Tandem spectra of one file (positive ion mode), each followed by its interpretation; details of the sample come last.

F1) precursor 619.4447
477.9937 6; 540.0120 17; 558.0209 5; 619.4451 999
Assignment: Ion formula probably C31H64NaO10+. Another ion of the same compound would help confirm this. It comes off at 7.2 min.

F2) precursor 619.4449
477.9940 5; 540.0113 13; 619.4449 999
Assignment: Ion formula probably C31H64NaO10+. Another ion of the same compound would help confirm this. It comes off at 7.2 min.

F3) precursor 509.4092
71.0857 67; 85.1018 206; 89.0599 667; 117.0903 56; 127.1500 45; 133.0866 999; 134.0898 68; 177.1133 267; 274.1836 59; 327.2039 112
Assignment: Ion C27H57O8+, likely [M+H]+ of C27H56O8; structure open. Likely class: Organooxygen compounds. This scan alone may not settle the call. It comes off at 7.3 min.
Peaks: 327.2039 = C14H31O8+; 117.0903 = C6H13O2+; 85.1018 = C6H13+; 71.0857 = C5H11+
Structure candidates for C27H56O8 [M+H]+, most likely first: 14% CCCCCCCCCCCCCOCCOCCOCCOCCOCCOCCOCCO; 6% CCCCCCCCCCCC(C)OCCOCCOCCOCCOCCOCCOCCO (in silico); 3% CC(C)CCCCCCCCCCOCCOCCOCCOCCOCCOCCOCCO; 77% not listed

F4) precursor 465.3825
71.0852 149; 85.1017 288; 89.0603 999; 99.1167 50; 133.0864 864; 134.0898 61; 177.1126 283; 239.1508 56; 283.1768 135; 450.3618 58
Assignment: [M+H]+ of C25H52O7; a weak lead is CCCCCCCCCCCCCOCCOCCOCCOCCOCCOCCO or something close to it. Likely class: Organooxygen compounds. It comes off at 7.3 min.
Peaks: 283.1768 = C12H27O7+; 239.1508 = C10H23O6+; 99.1167 = C7H15+; 85.1017 = C6H13+; 71.0852 = C5H11+
Structure candidates for C25H52O7 [M+H]+, most likely first: 42% CCCCCCCCCCCCCOCCOCCOCCOCCOCCOCCO; 5% CC(C)CCCCCCCCCCOCCOCCOCCOCCOCCOCCO; 53% not listed

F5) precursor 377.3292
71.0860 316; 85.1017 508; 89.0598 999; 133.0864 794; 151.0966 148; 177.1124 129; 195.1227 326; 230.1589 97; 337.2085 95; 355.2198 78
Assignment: Ion C21H45O5+, likely [M+H]+ of C21H44O5; structure open. It comes off at 7.3 min.
Peaks: 195.1227 = C8H19O5+; 151.0966 = C6H15O4+; 85.1017 = C6H13+; 71.0860 = C5H11+
Structure candidates for C21H44O5 [M+H]+, most likely first: 44% 2-[2-[2-(2-tridecoxyethoxy)ethoxy]ethoxy]ethanol, CCCCCCCCCCCCCOCCOCCOCCOCCO; 56% not listed

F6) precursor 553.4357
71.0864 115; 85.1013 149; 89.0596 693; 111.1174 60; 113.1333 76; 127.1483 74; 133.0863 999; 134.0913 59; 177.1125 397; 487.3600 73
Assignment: Ion C29H61O9+, likely [M+H]+ of C29H60O9; structure open. Likely class: Organooxygen compounds. This scan alone may not settle the call. It comes off at 7.4 min.
Peaks: 487.3600 = C27H51O7+ loss of C2H10O2; 177.1125 = C8H17O4+; 133.0863 = C6H13O3+; 127.1483 = C9H19+; 113.1333 = C8H17+; 111.1174 = C8H15+; 89.0596 = C4H9O2+; 85.1013 = C6H13+; 71.0864 = C5H11+
Structure candidates for C29H60O9 [M+H]+, most likely first: 29% CCCCCCCCCCCCCOCCOCCOCCOCCOCCOCCOCCOCCO; 4% CC(C)CCCCCCCCCCOCCOCCOCCOCCOCCOCCOCCOCCO; 67% not listed

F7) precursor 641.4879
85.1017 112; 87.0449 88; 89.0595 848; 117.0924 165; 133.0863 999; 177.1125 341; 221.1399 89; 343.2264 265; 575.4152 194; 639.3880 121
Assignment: Ion C33H69O11+, likely [M+H]+ of C33H68O11; structure open. Likely class: Organooxygen compounds. It comes off at 7.4 min.
Peaks: 575.4152 = C31H59O9+ loss of C2H10O2; 343.2264 = C22H31O3+; 221.1399 = C10H21O5+; 177.1125 = C8H17O4+; 133.0863 = C6H13O3+; 117.0924 = C6H13O2+; 89.0595 = C4H9O2+; 87.0449 = C4H7O2+; 85.1017 = C6H13+
Structure candidates for C33H68O11 [M+H]+, most likely first: 44% C13-Alcohol-10-ethoxylate, CCCCCCCCCCCCCOCCOCCOCCOCCOCCOCCOCCOCCOCCOCCO; 5% CC(C)CCCCCCCCCCOCCOCCOCCOCCOCCOCCOCCOCCOCCOCCO; 51% not listed

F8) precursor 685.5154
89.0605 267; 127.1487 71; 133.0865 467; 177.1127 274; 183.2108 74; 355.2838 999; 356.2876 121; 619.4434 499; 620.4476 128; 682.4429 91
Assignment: Ion C35H73O12+, likely [M+H]+ of C35H72O12; structure open. Likely class: Organooxygen compounds. This scan alone may not settle the call. It comes off at 7.4 min.
Peaks: 619.4434 = C33H63O10+ loss of C2H10O2; 355.2838 = C21H39O4+; 183.2108 = C13H27+; 177.1127 = C8H17O4+; 133.0865 = C6H13O3+; 127.1487 = C9H19+; 89.0605 = C4H9O2+
Structure candidates for C35H72O12 [M+H]+, most likely first: 34% CCCCCCCCCCCCCOCCOCCOCCOCCOCCOCCOCCOCCOCCOCCOCCO; 4% CC(C)CCCCCCCCCCOCCOCCOCCOCCOCCOCCOCCOCCOCCOCCOCCO; 62% not listed

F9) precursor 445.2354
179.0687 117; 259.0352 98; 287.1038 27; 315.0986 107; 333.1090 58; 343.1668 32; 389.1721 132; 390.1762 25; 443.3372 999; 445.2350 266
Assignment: Ion formula probably C20H39NaO7P+. Some main peaks are unassigned, so the spectrum may be mixed. It comes off at 7.5 min.

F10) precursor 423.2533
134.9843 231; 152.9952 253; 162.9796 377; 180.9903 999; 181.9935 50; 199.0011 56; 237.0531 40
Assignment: Tentatively dibutyl 2-dibutoxyphosphorylbutanedioate, CCCCOC(=O)CC(C(=O)OCCCC)P(=O)(OCCCC)OCCCC (C20H39O7P, [M+H]+). Likely class: Organic phosphonic acids and derivatives. It comes off at 7.5 min.
Peaks: 180.9903 = C4H6O6P+; 162.9796 = C4H4O5P+; 152.9952 = C3H6O5P+; 134.9843 = C3H4O4P+
Structure candidates for C20H39O7P [M+H]+, most likely first: 64% dibutyl 2-dibutoxyphosphorylbutanedioate, CCCCOC(=O)CC(C(=O)OCCCC)P(=O)(OCCCC)OCCCC; 36% not listed

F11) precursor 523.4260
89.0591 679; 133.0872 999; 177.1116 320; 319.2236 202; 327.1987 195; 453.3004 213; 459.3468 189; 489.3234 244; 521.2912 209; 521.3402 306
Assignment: Ion C28H59O8+, likely [M+H]+ of C28H58O8; structure open. It comes off at 7.7 min.
Peaks: 327.1987 = C14H31O8+
Structure candidates for C28H58O8 [M+H]+, most likely first: 40% CCCCCCCCCCCCCCOCCOCCOCCOCCOCCOCCOCCO; 4% CCCCCCCCCCCCC(C)OCCOCCOCCOCCOCCOCCOCCO (in silico); 56% not listed

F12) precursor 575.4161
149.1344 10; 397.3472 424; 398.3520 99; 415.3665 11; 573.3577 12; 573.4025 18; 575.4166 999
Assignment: Ion C29H60NaO9+, likely [M+Na]+ of C29H60O9; structure open. Another ion of the same compound would help confirm this. It comes off at 7.7 min.

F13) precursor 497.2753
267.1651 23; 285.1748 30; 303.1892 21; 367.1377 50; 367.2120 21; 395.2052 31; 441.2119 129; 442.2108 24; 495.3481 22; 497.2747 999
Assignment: Neutral losses: C4H8 to 441.2119. It comes off at 7.7 min.

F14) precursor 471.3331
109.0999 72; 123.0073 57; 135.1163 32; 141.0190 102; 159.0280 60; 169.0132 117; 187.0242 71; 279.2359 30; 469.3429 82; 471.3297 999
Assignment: Ion formula probably C26H47O7+. It comes off at 7.7 min.
Peaks: 471.3297 = C26H47O7+ (precursor); 187.0242 = C7H7O6+; 169.0132 = C7H5O5+; 159.0280 = C6H7O5+; 141.0190 = C6H5O4+; 135.1163 = C10H15+; 109.0999 = C8H13+

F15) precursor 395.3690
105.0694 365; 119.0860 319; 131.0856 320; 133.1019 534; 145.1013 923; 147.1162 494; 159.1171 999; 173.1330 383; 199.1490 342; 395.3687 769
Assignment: Ion C29H47+, likely [M+H-2H2O]+ of C29H50O2; structure open. Likely class: Steroids and steroid derivatives. It comes off at 7.7 min.
Peaks: 395.3687 = C29H47+ (precursor); 199.1490 = C15H19+; 173.1330 = C13H17+; 159.1171 = C12H15+; 147.1162 = C11H15+; 145.1013 = C11H13+; 133.1019 = C10H13+; 131.0856 = C10H11+; 119.0860 = C9H11+; 105.0694 = C8H9+

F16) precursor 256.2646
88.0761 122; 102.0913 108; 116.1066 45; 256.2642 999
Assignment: Likely Palmitamide, CCCCCCCCCCCCCCCC(N)=O or a close isomer (C16H33NO, [M+H]+). Likely class: Fatty Acyls. It comes off at 7.8 min.
Peaks: 256.2642 = C16H34NO+ (precursor); 116.1066 = C6H14NO+; 102.0913 = C5H12NO+; 88.0761 = C4H10NO+
Structure candidates for C16H33NO [M+H]+, most likely first: 77% Palmitamide, CCCCCCCCCCCCCCCC(N)=O; 23% not listed

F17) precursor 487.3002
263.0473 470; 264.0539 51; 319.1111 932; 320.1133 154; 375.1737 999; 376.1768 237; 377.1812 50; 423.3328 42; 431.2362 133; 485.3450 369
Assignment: Tentatively CC(C)(C)c1cc2c(c(C(C)(C)C)c1)OP(=O)(O)Oc1c(cc(C(C)(C)C)cc1C(C)(C)C)C2 (C29H43O4P, [M+H]+). It comes off at 7.8 min.
Peaks: 431.2362 = C25H36O4P+ loss of C4H8; 375.1737 = C21H28O4P+; 319.1111 = C17H20O4P+
Structure candidates for C29H43O4P [M+H]+, most likely first: 57% CC(C)(C)c1cc2c(c(C(C)(C)C)c1)OP(=O)(O)Oc1c(cc(C(C)(C)C)cc1C(C)(C)C)C2; 43% not listed

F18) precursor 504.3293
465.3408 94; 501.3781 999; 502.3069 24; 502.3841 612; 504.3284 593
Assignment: Ion formula probably C29H47NO4P+. This scan alone may not settle the call. Some main peaks are unassigned, so the spectrum may be mixed. It comes off at 7.8 min.

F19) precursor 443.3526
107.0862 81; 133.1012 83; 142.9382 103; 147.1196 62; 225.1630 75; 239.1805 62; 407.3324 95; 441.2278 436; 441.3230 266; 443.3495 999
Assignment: Ion formula probably C29H47O3+. It comes off at 7.9 min.

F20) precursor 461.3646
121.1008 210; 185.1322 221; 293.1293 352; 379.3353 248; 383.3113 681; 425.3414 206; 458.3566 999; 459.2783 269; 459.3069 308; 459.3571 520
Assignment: Ion formula probably C29H49O4+. This scan alone may not settle the call. It comes off at 8.0 min.

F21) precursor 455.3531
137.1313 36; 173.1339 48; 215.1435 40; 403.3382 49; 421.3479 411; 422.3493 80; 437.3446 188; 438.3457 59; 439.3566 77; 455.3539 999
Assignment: Ion formula C30H47O3+; adduct and structure open. It comes off at 8.0 min.

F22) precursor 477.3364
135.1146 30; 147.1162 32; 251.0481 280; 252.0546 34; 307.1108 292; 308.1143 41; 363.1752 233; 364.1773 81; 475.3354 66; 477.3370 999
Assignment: Ion formula C30H46NaO3+; adduct and structure open. Another ion of the same compound would help confirm this. It comes off at 8.1 min.

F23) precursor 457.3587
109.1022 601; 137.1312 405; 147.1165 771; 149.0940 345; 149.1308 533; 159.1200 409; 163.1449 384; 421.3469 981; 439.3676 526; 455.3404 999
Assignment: Ion formula C30H47O3+; adduct and structure open. What was isolated is the M+2 isotope of that ion. It comes off at 8.1 min.

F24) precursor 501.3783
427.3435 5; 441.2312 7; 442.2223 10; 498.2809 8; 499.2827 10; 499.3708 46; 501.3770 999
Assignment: Ion formula probably C28H53O7+. Another ion of the same compound would help confirm this. It comes off at 8.1 min.

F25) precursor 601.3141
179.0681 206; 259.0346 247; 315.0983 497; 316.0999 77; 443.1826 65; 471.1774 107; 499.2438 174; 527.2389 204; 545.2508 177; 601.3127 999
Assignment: Ion C28H51NaO10P+, likely [M+Na]+ of C28H51O10P; structure open. This scan alone may not settle the call. It comes off at 8.2 min.
Peaks: 601.3127 = C28H51NaO10P+ (precursor); 545.2508 = C24H43NaO10P+ loss of C4H8; 527.2389 = C24H41NaO9P+ loss of C4H10O; 471.1774 = C20H33NaO9P+

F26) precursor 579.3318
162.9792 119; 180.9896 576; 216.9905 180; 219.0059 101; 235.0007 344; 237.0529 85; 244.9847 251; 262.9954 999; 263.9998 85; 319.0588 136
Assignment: Ion C28H52O10P+, likely [M+H]+ of C28H51O10P; structure open. This scan alone may not settle the call. It comes off at 8.3 min.
Peaks: 244.9847 = C8H6O7P+; 216.9905 = C7H6O6P+; 180.9896 = C4H6O6P+; 162.9792 = C4H4O5P+
Structure candidates for C28H51O10P [M+H]+, most likely first: 13% CCCCOC(=O)CC(C(=O)OCCCC)P(=O)(OCCCC)C(CC(=O)OCCCC)C(=O)OCCCC (in silico); 87% not listed

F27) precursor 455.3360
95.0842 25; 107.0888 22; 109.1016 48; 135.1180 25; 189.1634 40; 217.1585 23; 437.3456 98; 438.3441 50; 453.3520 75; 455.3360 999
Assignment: Small ions: 135.1180 C10H15+, 109.1016 C8H13+. It comes off at 8.4 min.

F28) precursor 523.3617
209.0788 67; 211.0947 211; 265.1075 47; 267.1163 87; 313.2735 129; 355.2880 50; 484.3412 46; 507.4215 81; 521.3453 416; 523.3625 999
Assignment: Ion formula probably C28H52NaO7+. It comes off at 8.6 min.

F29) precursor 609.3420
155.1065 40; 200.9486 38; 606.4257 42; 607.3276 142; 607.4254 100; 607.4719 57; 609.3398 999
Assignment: Reads as siloxane background ion. This scan alone may not settle the call. It comes off at 8.6 min.

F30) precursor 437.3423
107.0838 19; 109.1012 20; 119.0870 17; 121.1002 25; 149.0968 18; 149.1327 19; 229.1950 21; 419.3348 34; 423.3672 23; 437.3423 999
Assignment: Ion formula C30H45O2+; adduct and structure open. It comes off at 8.9 min.
Peaks: 437.3423 = C30H45O2+ (precursor); 229.1950 = C17H25+; 149.1327 = C11H17+; 149.0968 = C10H13O+; 121.1002 = C9H13+; 119.0870 = C9H11+; 109.1012 = C8H13+; 107.0838 = C8H11+

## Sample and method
Source: Homo sapiens
Mass spectrometer: maXis
Study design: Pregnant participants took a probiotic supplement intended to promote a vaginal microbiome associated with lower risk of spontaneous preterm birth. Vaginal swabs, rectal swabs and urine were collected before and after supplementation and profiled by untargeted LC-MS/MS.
Treatment: before probiotic supplement
Clinical group: pregnant
Method: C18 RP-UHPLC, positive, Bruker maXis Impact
Material: rectal swab
Title: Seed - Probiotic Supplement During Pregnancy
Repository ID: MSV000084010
